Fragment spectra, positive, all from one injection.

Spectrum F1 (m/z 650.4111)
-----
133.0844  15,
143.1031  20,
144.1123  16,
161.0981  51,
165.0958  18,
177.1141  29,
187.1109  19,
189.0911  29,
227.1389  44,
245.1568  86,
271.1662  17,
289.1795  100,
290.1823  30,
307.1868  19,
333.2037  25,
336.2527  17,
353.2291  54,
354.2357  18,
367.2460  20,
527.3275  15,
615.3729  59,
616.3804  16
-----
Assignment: Precursor loses H2O + NH3 to 615.3729. Observed at 4.8 min.

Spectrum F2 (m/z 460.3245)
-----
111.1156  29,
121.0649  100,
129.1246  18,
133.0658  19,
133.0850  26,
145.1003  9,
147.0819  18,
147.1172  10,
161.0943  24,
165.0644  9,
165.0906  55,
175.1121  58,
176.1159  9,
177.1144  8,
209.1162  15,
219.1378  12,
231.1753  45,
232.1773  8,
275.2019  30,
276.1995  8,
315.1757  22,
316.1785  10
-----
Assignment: Small ions: 147.1172 C11H15+, 111.1156 C8H15+. Observed at 4.9 min.

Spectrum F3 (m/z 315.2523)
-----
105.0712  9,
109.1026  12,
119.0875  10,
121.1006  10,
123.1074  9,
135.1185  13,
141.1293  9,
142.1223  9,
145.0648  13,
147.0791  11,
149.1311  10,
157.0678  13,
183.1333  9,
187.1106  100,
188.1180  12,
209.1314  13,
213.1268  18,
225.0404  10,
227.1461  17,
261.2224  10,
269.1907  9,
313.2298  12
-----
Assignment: Small ions: 109.1026 C8H13+. Observed at 5.8 min.

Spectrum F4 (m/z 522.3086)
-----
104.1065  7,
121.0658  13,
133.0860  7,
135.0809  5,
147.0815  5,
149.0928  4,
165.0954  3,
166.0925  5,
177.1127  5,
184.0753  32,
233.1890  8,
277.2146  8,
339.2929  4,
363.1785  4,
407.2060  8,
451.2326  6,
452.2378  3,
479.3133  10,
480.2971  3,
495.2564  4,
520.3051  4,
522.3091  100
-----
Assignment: Small ions: 121.0658 C8H9O+, 104.1065 C5H14NO+. Observed at 6.1 min.

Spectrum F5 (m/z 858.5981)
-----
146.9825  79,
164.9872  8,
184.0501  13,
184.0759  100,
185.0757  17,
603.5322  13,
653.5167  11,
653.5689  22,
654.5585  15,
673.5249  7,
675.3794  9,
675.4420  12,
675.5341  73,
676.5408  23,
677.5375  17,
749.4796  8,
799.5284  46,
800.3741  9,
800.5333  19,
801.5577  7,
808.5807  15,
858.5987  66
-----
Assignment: Precursor loses C3H9N to 799.5284. Ion formula probably C48H86NNaO8P+. Estimated probability 0.66. Observed at 7.7 min.

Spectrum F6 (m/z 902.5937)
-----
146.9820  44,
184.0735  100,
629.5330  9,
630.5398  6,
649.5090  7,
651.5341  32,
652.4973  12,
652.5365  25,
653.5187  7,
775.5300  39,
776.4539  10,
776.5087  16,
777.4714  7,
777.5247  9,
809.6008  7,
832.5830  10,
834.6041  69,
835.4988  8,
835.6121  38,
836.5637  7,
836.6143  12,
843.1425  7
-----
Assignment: Ion formula probably C49H86NNaO10P+. This ion alone may not settle the call. Estimated probability 0.64. Observed at 7.8 min.

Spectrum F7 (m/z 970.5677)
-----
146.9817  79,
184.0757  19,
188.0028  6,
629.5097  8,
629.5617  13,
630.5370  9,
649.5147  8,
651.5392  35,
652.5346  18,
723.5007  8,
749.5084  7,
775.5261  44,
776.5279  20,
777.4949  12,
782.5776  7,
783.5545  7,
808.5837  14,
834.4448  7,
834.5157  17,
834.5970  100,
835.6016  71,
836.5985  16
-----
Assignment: Ion formula probably C48H86NNaO15P+. This ion alone may not settle the call. Estimated probability 0.52. Observed at 8.7 min.

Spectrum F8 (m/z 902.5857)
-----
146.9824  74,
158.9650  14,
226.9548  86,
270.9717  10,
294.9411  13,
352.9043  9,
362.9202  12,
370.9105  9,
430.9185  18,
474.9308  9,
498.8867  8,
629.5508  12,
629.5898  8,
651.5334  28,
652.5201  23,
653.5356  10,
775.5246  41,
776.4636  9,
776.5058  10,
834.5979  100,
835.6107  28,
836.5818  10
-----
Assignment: Ion formula probably C49H86NNaO10P+. This ion alone may not settle the call. Estimated probability 0.80. Observed at 10.4 min.

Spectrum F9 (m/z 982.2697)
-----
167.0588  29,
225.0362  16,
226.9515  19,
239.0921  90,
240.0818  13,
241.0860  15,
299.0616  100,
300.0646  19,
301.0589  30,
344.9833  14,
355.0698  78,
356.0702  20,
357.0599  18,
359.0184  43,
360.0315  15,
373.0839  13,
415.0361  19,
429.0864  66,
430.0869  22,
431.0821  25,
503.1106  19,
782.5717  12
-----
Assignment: Likely siloxane background ion. Estimated probability 0.95. Observed at 12.1 min.

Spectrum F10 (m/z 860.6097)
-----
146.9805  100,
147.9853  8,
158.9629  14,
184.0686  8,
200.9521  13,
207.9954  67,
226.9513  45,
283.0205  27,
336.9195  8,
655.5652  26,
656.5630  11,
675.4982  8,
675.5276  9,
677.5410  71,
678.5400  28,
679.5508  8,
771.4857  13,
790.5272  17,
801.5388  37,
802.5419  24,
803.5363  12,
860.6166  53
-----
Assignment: Precursor loses C3H9N to 801.5388. Ion formula probably C50H87NO8P+. Estimated probability 0.59. Observed at 12.2 min.

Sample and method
Source given for the study: animalia
MS platform: maXis
Preparation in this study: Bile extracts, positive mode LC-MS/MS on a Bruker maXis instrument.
Method: positive mode LC-MS/MS, maXis
Material: bile
Data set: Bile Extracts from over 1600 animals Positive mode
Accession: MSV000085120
